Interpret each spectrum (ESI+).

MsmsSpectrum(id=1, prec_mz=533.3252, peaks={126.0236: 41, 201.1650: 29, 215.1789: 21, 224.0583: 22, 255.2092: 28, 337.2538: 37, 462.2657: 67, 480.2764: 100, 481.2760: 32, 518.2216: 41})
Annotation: Tentatively CC(CC(O)C(=O)NCCS(=O)(=O)O)C1CCC2C3C(O)CC4CC(O)CCC4(C)C3CCC12C (C26H45NO7S, [M+NH4]+). Likely class: Steroids and steroid derivatives. Elutes at 255 s.
Peak assignments: 215.1789 C16H23+; 224.0583 C7H14NO5S+; 255.2092 C19H27+; 462.2657 C26H40NO4S+ (loss of H9NO3); 480.2764 C26H42NO5S+ (loss of 2 H2O + NH3); 481.2760 C25H41N2O5S+ (loss of CH8O2)
Chance of each structure for C26H45NO7S [M+NH4]+: CC(CC(O)C(=O)NCCS(=O)(=O)O)C1CCC2C3C(O)CC4CC(O)CCC4(C)C3CCC12C, p=58%; CC(O)(CCC(=O)NCCS(=O)(=O)O)C1CCC2C3C(O)CC4CC(O)CCC4(C)C3CCC21C (in silico), p=3%; none of these, p=39%

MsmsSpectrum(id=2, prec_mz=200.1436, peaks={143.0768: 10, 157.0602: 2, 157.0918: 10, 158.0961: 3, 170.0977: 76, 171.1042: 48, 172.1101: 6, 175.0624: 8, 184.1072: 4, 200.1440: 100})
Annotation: C14H18N+; most likely C14H17N as [M+H]+. No structure assigned. A better scan would help confirm this. Elutes at 233 s.
Peak assignments: 170.0977 C12H12N+ (loss of C2H6); 200.1440 C14H18N+ precursor

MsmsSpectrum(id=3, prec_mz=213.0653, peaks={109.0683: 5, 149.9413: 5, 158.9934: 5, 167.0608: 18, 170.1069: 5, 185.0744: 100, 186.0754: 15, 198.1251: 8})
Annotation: Tentative composition C12H9N2O2+. A better scan would help confirm this. Some main peaks are unassigned, so the spectrum may be mixed. Elutes at 155 s.

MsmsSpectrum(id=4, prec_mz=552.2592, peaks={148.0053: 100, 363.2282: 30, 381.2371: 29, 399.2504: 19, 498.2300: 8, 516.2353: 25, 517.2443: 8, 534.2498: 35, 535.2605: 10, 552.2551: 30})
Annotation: C26H43NNaO8S+; most likely C26H43NO8S as [M+Na]+. No structure assigned. Likely class: Steroids and steroid derivatives. Elutes at 224 s.
Peak assignments: 148.0053 C4H6NO3S+; 381.2371 C23H34NaO3+ (loss of C3H9NO5S); 534.2498 C26H41NNaO7S+ (loss of H2O); 552.2551 C26H43NNaO8S+ precursor
Chance of each structure for C26H43NO8S [M+Na]+: CC(C=CC(=O)NCCS(=O)(=O)O)C1CCC2C3C(O)C(O)C4CC(O)CCC4(C)C3CC(O)C12C, p=8%; CC(CC(O)C(=O)NCCS(=O)(=O)O)C1CCC2C3C(=O)CC4CC(O)CCC4(C)C3CC(O)C12C (in silico), p=4%; none of these, p=88%

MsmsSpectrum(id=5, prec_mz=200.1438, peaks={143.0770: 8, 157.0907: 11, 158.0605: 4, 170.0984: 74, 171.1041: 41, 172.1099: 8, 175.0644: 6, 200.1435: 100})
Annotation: The ion is C14H18N+. A better scan would help confirm this. Elutes at 202 s.

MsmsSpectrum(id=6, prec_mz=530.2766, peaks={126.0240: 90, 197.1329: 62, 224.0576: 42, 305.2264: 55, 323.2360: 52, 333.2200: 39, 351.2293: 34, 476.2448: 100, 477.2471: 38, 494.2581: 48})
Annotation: C26H44NO8S+; most likely C26H43NO8S as [M+H]+. No structure assigned. Likely class: Steroids and steroid derivatives. Elutes at 225 s.
Peak assignments: 197.1329 C15H17+; 224.0576 C7H14NO5S+; 323.2360 C23H31O+; 333.2200 C24H29O+ (loss of C2H15NO7S); 351.2293 C24H31O2+ (loss of C2H13NO6S); 476.2448 C26H38NO5S+ (loss of 3 H2O); 494.2581 C26H40NO6S+ (loss of 2 H2O)
Chance of each structure for C26H43NO8S [M+H]+: CC(C=CC(=O)NCCS(=O)(=O)O)C1CCC2C3C(O)C(O)C4CC(O)CCC4(C)C3CC(O)C12C, p=21%; CC(CC(O)C(=O)NCCS(=O)(=O)O)C1C=CC2C3C(O)CC4CC(O)CCC4(C)C3CC(O)C12C (in silico), p=8%; none of these, p=71%

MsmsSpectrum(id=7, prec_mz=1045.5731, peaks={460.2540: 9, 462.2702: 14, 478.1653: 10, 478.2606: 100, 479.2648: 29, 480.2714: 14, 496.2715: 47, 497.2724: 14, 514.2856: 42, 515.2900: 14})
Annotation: Tentative composition C52H89N2O15S2+. This ion alone may not settle the call. Elutes at 241 s.

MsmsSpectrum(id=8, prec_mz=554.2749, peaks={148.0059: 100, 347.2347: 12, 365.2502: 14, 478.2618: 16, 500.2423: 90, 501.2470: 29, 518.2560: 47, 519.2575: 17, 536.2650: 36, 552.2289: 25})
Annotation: [M+Na]+ of C26H45NO8S; a weak lead is CC(CC(O)C(=O)NCCS(=O)(=O)O)C1CCC2C3C(O)CC4CC(O)CCC4(C)C3CC(O)C12C or something close to it. Likely class: Steroids and steroid derivatives. Elutes at 236 s.
Peak assignments: 148.0059 C4H6NO3S+; 536.2650 C26H43NNaO7S+ (loss of H2O)
Chance of each structure for C26H45NO8S [M+Na]+: CC(CC(O)C(=O)NCCS(=O)(=O)O)C1CCC2C3C(O)CC4CC(O)CCC4(C)C3CC(O)C12C, p=39%; CC(CC(O)C(=O)NCCS(=O)(=O)O)C1CC(O)C2C3C(O)CC4CC(O)CCC4(C)C3CCC12C, p=5%; none of these, p=56%

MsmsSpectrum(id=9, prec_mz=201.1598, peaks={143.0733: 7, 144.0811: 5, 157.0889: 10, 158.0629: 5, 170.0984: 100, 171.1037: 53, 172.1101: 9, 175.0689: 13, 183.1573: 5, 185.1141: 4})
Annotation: Tentative composition C10H21N2O2+. A better scan would help confirm this. Elutes at 236 s.

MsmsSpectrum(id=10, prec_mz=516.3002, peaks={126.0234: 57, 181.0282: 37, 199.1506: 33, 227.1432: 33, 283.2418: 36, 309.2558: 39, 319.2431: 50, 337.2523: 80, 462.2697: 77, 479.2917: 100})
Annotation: Tentative composition C26H46NO7S+. Likely class: Steroids and steroid derivatives. Elutes at 230 s.
Peak assignments: 199.1506 C12H23S+; 227.1432 C16H19O+; 283.2418 C21H31+; 309.2558 C23H33+; 337.2523 C24H33O+ (loss of C2H13NO6S); 462.2697 C26H40NO4S+ (loss of 3 H2O)

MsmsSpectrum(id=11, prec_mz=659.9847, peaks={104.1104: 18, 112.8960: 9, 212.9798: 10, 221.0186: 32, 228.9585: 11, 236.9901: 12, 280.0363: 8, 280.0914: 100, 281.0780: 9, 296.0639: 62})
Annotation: Likely inorganic or metal-containing ion. A better scan would help confirm this. Elutes at 17 s.

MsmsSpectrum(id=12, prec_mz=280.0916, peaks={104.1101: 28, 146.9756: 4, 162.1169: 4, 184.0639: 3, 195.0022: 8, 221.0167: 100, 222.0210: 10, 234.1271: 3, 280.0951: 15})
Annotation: Tentatively Glycero-3-phosphocholine, C[N+](C)(C)CCOP(=O)([O-])OCC(O)CO (C8H20NO6P, [M+Na]+). A better scan would help confirm this. Elutes at 17 s.
Peak assignments: 195.0022 C3H9NaO6P+ (loss of C5H11N); 221.0167 C5H11NaO6P+ (loss of C3H9N)
Chance of each structure for C8H20NO6P [M+Na]+: Glycero-3-phosphocholine, C[N+](C)(C)CCOP(=O)([O-])OCC(O)CO, p=54%; beta-glycerylphosphocholine, C[N+](C)(C)CCOP(=O)([O-])OC(CO)CO, p=10%; none of these, p=36%

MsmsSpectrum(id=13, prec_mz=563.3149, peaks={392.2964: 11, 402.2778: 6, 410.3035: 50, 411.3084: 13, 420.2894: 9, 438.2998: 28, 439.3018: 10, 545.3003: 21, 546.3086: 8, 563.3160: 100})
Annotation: Ranked ion formulas (unconfirmed): C30H47N2O6S+ 0.24. Elutes at 220 s.

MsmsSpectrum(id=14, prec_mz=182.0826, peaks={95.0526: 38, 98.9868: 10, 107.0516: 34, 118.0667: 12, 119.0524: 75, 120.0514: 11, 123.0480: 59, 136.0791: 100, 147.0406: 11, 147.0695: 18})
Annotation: Precursor loses CH2O2 + H2O to 118.0667, C2H5NO2 to 107.0516. Ranked ion formulas (unconfirmed): C6H16NO3S+ 0.31. Elutes at 23 s.

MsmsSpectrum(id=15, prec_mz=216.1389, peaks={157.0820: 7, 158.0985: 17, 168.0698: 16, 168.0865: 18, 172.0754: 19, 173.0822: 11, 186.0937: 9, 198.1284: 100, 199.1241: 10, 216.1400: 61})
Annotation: C14H18NO+; most likely C14H17NO as [M+H]+. No structure assigned. A better scan would help confirm this. Elutes at 162 s.
Peak assignments: 172.0754 C11H10NO+ (loss of C3H8); 198.1284 C14H16N+ (loss of H2O); 216.1400 C14H18NO+ precursor

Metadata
Source given for the study: animalia
Acquired on: maXis
Preparation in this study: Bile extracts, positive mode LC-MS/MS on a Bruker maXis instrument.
Material: bile
Method: positive mode LC-MS/MS, maXis
Study: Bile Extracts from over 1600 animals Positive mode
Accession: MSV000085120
